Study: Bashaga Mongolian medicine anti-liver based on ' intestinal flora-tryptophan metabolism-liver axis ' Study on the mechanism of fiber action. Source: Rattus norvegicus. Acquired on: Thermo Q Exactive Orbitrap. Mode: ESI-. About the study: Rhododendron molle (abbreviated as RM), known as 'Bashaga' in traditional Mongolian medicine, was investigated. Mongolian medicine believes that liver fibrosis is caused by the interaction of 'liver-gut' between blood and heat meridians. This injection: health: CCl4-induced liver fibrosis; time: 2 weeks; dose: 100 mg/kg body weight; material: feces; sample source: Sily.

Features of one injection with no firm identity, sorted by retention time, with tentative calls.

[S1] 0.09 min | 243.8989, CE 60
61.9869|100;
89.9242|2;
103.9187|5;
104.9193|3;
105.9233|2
Reads as inorganic or metal-containing ion. This scan alone may not settle the call. Confidence 0.78.

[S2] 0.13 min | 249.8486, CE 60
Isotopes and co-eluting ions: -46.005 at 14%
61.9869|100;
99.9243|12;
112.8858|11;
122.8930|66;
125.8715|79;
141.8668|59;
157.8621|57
Reads as inorganic or metal-containing ion. Confidence 0.80.

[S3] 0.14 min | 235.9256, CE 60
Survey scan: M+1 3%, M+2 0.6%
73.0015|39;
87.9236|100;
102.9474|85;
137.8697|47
Reads as inorganic or metal-containing ion. Confidence 0.65.

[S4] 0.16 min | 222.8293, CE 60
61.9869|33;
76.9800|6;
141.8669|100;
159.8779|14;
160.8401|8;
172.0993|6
Reads as inorganic or metal-containing ion. Confidence 0.80.

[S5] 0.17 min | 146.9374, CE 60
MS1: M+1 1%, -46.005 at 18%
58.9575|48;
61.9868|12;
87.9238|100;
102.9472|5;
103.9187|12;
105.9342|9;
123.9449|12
Reads as inorganic or metal-containing ion. Confidence 0.80.

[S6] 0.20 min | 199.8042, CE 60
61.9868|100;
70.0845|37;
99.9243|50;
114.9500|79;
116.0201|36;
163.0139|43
Reads as inorganic or metal-containing ion. This scan alone may not settle the call. Confidence 0.78.

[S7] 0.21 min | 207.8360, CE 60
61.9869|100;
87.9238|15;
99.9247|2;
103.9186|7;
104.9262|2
Reads as inorganic or metal-containing ion. Confidence 0.80. The spectrum may be mixed.

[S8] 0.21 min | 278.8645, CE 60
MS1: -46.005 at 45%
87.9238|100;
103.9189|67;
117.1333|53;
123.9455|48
Reads as inorganic or metal-containing ion. Confidence 0.65.

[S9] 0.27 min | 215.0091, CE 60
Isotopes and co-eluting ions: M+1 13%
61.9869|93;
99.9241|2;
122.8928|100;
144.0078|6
Reads as inorganic or metal-containing ion. Confidence 0.80.

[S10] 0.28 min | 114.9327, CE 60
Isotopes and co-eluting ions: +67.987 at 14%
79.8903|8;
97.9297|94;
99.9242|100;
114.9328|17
Reads as inorganic or metal-containing ion. This scan alone may not settle the call. Confidence 0.78.

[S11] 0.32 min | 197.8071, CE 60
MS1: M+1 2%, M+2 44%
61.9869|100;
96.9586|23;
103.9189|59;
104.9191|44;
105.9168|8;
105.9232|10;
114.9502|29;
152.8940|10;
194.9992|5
Reads as inorganic or metal-containing ion. Confidence 0.80.

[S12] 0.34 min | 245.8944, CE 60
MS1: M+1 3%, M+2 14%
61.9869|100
Reads as inorganic or metal-containing ion. This scan alone may not settle the call. Confidence 0.78.

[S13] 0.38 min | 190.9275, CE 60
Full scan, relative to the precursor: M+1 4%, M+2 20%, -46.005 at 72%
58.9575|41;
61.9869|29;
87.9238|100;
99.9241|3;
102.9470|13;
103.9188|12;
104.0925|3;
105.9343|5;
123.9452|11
Reads as inorganic or metal-containing ion. Confidence 0.80.

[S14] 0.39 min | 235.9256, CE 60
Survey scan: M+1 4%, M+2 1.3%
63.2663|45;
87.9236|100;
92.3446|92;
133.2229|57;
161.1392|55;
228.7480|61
Reads as inorganic or metal-containing ion. This scan alone may not settle the call. Confidence 0.78.

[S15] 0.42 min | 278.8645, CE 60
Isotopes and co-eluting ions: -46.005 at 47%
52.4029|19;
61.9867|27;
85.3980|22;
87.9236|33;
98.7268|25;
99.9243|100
Reads as inorganic or metal-containing ion. Confidence 0.80.
